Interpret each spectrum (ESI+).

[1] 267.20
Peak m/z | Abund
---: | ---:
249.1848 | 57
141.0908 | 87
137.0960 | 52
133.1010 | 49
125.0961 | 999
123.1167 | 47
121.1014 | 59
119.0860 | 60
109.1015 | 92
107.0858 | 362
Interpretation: No confident formula. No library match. Retention time: 279 s.

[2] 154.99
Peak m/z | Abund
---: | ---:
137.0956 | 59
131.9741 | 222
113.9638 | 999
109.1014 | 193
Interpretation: Reads as inorganic or metal-containing ion. Retention time: 280 s.

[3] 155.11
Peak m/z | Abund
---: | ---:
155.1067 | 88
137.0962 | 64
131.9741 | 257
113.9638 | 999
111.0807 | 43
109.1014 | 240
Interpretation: No confident formula. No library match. Retention time: 279 s.

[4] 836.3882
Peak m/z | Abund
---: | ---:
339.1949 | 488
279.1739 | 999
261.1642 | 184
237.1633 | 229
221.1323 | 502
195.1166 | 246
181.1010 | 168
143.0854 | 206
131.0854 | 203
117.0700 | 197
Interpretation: Fragments with one fitting formula: 143.0854 C11H11+, 131.0854 C10H11+, 117.0700 C9H9+. No confident formula. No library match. Retention time: 279 s.

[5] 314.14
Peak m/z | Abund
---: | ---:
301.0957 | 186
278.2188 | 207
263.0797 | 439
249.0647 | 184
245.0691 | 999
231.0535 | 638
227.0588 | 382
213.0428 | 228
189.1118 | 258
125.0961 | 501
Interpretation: Fragments with one fitting formula: 125.0961 C8H13O+. No confident formula. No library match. Retention time: 279 s.

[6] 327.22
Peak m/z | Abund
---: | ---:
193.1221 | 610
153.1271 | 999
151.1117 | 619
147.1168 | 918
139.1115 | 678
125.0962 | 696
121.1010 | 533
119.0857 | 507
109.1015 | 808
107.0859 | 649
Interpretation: Fragments with one fitting formula: 153.1271 C10H17O+, 151.1117 C10H15O+, 147.1168 C11H15+, 139.1115 C9H15O+, 125.0962 C8H13O+, 121.1010 C9H13+, 119.0857 C9H11+, 109.1015 C8H13+, 107.0859 C8H11+. No confident formula. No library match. Retention time: 280 s.

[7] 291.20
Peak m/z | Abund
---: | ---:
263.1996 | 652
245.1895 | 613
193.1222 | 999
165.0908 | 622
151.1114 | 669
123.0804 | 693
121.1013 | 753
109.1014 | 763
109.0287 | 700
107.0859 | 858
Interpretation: No confident formula. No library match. Retention time: 279 s.

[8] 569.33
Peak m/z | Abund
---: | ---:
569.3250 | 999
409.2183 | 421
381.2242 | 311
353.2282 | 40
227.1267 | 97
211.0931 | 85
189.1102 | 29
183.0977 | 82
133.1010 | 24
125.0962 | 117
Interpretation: Fragments with one fitting formula: 133.1010 C10H13+, 125.0962 C8H13O+. No confident formula. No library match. Retention time: 278 s.

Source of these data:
The study covers: Homo sapiens, Felis catus
Mass spectrometer: qExactive
Extract: 70% methanol swab extract
Method: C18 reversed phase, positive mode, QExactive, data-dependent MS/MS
Data set: Fermentation Festival Samples GNPS
MassIVE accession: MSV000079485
